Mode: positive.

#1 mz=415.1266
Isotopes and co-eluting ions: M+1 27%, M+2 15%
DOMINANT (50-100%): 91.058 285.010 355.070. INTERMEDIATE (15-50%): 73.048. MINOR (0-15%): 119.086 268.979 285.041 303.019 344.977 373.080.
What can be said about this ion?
Reads as siloxane background ion. Estimated probability 0.95. Observed at 112 s.

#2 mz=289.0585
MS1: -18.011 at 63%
DOMINANT (50-100%): 229.001 [C8H6ClN2O4+ loss of C3H8O] 247.012 [C8H8ClN2O5+ loss of C3H6]. INTERMEDIATE (15-50%): 51.974 59.906 64.978 [CH2ClO+] 113.002 126.145 230.998.
Which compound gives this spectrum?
Best ion formula, uncertain: C11H14ClN2O5+. A better scan would help confirm this. Estimated probability 0.79. Observed at 112 s.

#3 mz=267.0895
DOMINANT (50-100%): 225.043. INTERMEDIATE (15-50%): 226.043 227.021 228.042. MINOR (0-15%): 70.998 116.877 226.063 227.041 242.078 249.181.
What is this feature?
Reads as siloxane background ion. Estimated probability 0.95. The spectrum may be mixed. Observed at 114 s.

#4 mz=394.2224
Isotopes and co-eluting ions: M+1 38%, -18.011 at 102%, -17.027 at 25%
DOMINANT (50-100%): 209.117 [C12H17O3+ (piece *C(C)(C)c1ccc(OCC(O)CO)cc1)]. INTERMEDIATE (15-50%): 135.081 [C9H11O+]. MINOR (0-15%): 80.010 204.874 218.934 220.860 246.136 346.325.
Annotation?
Likely Bisphenol A bis(2,3-dihydroxypropyl) ether, CC(C)(c1ccc(OCC(O)CO)cc1)c1ccc(OCC(O)CO)cc1 (C21H28O6, [M+NH4]+). Class: Benzene and substituted derivatives. Estimated probability 0.85. Observed at 114 s.
Ranked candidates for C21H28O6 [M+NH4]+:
  Bisphenol A bis(2,3-dihydroxypropyl) ether, CC(C)(c1ccc(OCC(O)CO)cc1)c1ccc(OCC(O)CO)cc1 0.85
  none of these 0.15

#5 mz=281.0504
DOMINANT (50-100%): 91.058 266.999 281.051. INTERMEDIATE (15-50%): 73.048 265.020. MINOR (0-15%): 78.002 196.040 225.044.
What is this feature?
Reads as siloxane background ion. Estimated probability 0.95. Observed at 114 s.

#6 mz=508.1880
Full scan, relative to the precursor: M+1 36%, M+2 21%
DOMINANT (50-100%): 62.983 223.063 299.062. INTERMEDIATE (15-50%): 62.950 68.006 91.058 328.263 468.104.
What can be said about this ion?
Reads as siloxane background ion. Estimated probability 0.95. Observed at 115 s.

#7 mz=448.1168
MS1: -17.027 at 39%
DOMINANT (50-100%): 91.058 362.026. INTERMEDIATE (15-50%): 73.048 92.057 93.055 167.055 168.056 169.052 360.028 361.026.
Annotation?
Reads as metal adduct ion. Estimated probability 0.54. Observed at 115 s.

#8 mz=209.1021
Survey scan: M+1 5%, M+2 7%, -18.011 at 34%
DOMINANT (50-100%): 167.055 [C5H11O6+ loss of C3H6]. MINOR (0-15%): 135.080 149.045 [C5H9O5+ loss of C3H8O] 169.035 209.102 [precursor].
Best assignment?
Best ion formula, uncertain: C8H17O6+. Estimated probability 0.56. Observed at 116 s.
Ranked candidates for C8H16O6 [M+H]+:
  propan-2-yl (2S,3R,4R)-2,3,4,5-tetrahydroxypentanoate, CC(C)OC(=O)C(O)C(O)C(O)CO 0.19
  none of these 0.81

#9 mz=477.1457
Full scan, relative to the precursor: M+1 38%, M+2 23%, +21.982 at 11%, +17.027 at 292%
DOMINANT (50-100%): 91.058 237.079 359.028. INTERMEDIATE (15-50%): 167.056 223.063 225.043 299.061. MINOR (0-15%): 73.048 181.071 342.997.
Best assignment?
Reads as siloxane background ion. Estimated probability 0.95. Observed at 116 s.

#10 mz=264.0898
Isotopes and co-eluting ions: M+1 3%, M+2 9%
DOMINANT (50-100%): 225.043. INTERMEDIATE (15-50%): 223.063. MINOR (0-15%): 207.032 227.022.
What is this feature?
Reads as siloxane background ion. Estimated probability 0.95. Observed at 116 s.

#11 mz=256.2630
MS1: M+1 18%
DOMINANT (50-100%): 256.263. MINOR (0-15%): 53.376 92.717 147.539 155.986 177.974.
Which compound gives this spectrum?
Ion formula C16H34NO+; adduct and structure open. A better scan would help confirm this. Observed at 116 s.

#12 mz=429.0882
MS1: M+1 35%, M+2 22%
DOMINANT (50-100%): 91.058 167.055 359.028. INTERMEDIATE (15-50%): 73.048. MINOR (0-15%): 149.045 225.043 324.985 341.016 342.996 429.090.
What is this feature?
Reads as siloxane background ion. Estimated probability 0.95. Observed at 117 s.

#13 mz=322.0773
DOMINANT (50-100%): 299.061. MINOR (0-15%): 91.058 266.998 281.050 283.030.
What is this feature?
Reads as siloxane background ion. Estimated probability 0.95. Observed at 117 s.

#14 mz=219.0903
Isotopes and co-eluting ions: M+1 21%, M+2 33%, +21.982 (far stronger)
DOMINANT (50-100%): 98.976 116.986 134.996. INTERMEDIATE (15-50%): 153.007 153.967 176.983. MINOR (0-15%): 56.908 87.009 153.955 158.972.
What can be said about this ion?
Reads as calcium adduct ion (CaC8H19O4+). Estimated probability 0.91. Observed at 118 s.

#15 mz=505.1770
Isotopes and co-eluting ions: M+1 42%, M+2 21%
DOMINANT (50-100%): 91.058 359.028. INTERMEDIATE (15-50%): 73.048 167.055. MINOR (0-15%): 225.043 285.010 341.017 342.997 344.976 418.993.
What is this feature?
Reads as siloxane background ion. Estimated probability 0.95. Observed at 118 s.

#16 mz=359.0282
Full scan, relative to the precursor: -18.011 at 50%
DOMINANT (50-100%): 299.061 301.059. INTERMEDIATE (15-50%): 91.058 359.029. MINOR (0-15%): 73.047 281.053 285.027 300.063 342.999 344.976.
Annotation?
Reads as siloxane background ion. Estimated probability 0.95. Observed at 119 s.

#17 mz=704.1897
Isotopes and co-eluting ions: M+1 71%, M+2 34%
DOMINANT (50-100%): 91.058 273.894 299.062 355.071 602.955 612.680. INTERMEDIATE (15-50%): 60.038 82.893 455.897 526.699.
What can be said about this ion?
Reads as siloxane background ion. A better scan would help confirm this. Estimated probability 0.93. Observed at 119 s.

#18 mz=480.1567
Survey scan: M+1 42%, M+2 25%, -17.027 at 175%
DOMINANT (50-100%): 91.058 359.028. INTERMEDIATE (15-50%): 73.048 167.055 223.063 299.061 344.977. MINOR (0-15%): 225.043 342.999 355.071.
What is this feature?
Reads as siloxane background ion. Estimated probability 0.95. Observed at 119 s.

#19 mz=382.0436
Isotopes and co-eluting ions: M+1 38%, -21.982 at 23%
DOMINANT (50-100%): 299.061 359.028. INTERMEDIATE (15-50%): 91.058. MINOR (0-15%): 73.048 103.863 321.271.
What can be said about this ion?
Reads as siloxane background ion. Estimated probability 0.95. Observed at 120 s.

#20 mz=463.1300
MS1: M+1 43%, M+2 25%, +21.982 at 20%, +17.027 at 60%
DOMINANT (50-100%): 73.048 91.058 [C4H11S+] 223.064 225.043 299.061. INTERMEDIATE (15-50%): 167.055 285.009 359.028 [C17H9F2N2O3S+]. MINOR (0-15%): 344.977 355.069 [C19H10F3N2O2+].
Which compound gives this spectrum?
Best ion formula, uncertain: C23H22F3N2O3S+. Class: Organooxygen compounds. Estimated probability 0.90. Observed at 120 s.

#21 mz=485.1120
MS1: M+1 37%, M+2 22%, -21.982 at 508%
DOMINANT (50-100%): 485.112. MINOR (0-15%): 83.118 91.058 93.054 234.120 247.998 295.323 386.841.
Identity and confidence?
Best ion formula, uncertain: C23H21F3N2NaO3S+. This ion alone may not settle the call. Observed at 121 s.

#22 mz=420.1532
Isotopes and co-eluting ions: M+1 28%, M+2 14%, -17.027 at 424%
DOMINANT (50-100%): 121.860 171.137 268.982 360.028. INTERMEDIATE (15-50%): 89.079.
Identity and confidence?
Best ion formula, uncertain: C21H23N3NaO5+. Much of the strong signal is not assigned to this ion. Observed at 121 s.

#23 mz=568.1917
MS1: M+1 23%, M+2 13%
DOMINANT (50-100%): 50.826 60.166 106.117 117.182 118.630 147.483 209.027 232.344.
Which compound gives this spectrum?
Reads as siloxane background ion. A better scan would help confirm this. Estimated probability 0.93. Observed at 121 s.

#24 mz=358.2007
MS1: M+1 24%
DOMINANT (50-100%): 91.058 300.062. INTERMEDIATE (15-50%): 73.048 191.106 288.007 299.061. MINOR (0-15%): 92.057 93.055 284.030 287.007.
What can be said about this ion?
Ion formula C21H28NO4+; adduct and structure open. Much of the strong signal is not assigned to this ion. Observed at 122 s.

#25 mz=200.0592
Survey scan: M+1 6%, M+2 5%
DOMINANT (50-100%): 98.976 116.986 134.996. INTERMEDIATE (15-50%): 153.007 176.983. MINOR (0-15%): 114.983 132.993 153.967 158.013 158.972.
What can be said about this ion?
Reads as calcium adduct ion (CaC8H13N2Na+). Estimated probability 0.68. Observed at 122 s.

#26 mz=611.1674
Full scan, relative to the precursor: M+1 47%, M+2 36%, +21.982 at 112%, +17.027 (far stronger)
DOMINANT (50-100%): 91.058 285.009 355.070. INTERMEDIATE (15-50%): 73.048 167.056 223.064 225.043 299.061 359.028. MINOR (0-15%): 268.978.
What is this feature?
Reads as siloxane background ion. Estimated probability 0.95. Observed at 123 s.

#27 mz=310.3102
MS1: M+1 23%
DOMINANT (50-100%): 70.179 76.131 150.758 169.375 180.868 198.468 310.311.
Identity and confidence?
Best ion formula, uncertain: C20H40NO+. A better scan would help confirm this. Much of the strong signal is not assigned to this ion. Observed at 125 s.

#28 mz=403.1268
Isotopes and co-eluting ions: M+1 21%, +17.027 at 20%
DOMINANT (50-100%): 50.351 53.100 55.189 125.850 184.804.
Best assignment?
Best ion formula, uncertain: C21H20N2NaO5+. A better scan would help confirm this. Much of the strong signal is not assigned to this ion. Observed at 127 s.

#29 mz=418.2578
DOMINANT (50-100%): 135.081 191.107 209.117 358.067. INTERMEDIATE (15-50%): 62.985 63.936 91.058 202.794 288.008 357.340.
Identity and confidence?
Best ion formula, uncertain: C24H36NO5+. A better scan would help confirm this. Much of the strong signal is not assigned to this ion. The spectrum may be mixed. Observed at 127 s.

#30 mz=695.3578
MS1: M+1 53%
DOMINANT (50-100%): 59.061 [C2H7N2+]. INTERMEDIATE (15-50%): 472.576. MINOR (0-15%): 82.992 83.958 105.089 111.047.
What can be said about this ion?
Best ion formula, uncertain: C35H57N2O8P2+. This ion alone may not settle the call. Estimated probability 0.75. Observed at 127 s.

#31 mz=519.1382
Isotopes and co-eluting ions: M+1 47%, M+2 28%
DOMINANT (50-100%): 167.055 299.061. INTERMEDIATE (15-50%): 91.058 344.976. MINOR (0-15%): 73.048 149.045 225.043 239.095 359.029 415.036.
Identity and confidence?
Reads as siloxane background ion. Estimated probability 0.95. Observed at 129 s.

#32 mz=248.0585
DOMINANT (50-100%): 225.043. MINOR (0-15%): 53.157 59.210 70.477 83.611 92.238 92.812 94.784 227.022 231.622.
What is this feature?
Reads as siloxane background ion. Estimated probability 0.95. Observed at 129 s.

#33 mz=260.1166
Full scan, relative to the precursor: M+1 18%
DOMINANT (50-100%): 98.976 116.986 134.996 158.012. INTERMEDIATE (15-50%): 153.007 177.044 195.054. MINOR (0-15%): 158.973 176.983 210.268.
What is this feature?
Reads as calcium adduct ion (CaC10H22NO4+). Estimated probability 0.93. Observed at 130 s.

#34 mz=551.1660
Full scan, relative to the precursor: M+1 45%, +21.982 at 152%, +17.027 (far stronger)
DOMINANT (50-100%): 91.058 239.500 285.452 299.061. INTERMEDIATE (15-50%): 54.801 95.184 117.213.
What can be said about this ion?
Reads as siloxane background ion. Estimated probability 0.95. Observed at 130 s.

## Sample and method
Species: Homo sapiens
Instrument: Thermo Scientific Q Exactive Orbitrap
Study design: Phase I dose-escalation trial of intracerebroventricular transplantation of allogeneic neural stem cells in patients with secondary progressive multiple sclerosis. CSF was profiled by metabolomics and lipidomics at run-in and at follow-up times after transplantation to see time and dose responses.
Sample: material: cerebrospinal fluid; clinical group: secondary progressive multiple sclerosis; method: lipidomics positive mode; time: run-in start (before transplantation); treatment: intracerebroventricular transplantation of allogeneic neural stem cells
Title: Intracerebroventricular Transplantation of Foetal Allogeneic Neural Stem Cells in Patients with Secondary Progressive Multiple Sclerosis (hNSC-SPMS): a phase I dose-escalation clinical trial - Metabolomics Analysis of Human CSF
